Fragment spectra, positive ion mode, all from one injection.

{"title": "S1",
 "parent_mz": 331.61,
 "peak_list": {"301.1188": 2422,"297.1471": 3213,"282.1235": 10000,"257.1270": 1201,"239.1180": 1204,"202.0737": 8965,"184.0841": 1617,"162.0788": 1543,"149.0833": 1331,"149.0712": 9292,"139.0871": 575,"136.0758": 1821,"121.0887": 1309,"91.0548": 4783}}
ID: Low-mass fragments fit 91.0548 C7H7+. Eluted at 287 s.

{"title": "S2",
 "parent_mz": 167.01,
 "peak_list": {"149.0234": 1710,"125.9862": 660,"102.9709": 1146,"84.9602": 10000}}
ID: Probably not a sample metabolite as such: calcium adduct ion, CaC3H8N2O2Na+. Eluted at 288 s.

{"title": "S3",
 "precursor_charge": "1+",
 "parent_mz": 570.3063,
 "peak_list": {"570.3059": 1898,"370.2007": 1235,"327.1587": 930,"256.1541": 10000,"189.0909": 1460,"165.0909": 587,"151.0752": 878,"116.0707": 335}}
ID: Unknown. Eluted at 289 s.

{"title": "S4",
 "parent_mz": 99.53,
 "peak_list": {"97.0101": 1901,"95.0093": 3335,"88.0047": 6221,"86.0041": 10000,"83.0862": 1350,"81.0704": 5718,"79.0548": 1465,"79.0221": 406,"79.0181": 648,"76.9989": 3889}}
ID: No annotation. Eluted at 289 s.

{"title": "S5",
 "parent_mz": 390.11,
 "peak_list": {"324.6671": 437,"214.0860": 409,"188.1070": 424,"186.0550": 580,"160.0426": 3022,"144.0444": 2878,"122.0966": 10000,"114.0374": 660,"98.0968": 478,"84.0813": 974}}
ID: Low-mass fragments fit 122.0966 C8H12N+, 84.0813 C5H10N+. Eluted at 289 s.

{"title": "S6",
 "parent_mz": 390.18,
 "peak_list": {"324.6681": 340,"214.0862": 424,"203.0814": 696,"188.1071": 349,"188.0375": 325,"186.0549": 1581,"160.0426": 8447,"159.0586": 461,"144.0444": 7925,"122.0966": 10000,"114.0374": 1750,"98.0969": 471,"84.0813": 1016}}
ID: Low-mass fragments fit 122.0966 C8H12N+, 84.0813 C5H10N+. Eluted at 291 s.

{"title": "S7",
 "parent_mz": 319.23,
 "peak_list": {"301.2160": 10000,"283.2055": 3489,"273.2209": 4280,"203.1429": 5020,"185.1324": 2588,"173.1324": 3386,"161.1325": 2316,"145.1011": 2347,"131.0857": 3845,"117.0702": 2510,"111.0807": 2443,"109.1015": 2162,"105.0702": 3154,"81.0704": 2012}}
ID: Low-mass fragments fit 117.0702 C9H9+, 111.0807 C7H11O+, 109.1015 C8H13+, 105.0702 C8H9+, 81.0704 C6H9+. Eluted at 292 s.

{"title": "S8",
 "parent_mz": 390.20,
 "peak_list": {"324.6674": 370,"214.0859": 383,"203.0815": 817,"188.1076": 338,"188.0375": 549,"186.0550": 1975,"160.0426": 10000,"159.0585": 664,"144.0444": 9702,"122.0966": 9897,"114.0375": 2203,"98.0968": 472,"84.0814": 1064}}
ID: Low-mass fragments fit 122.0966 C8H12N+, 84.0814 C5H10N+. Eluted at 293 s.

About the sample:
Acquired on: Q Exactive
Method: Q Exactive
Run type: standard
Dose: 1 uM
Material: mixture of 137 standard compounds
Title: 137 Standarts QE No Background
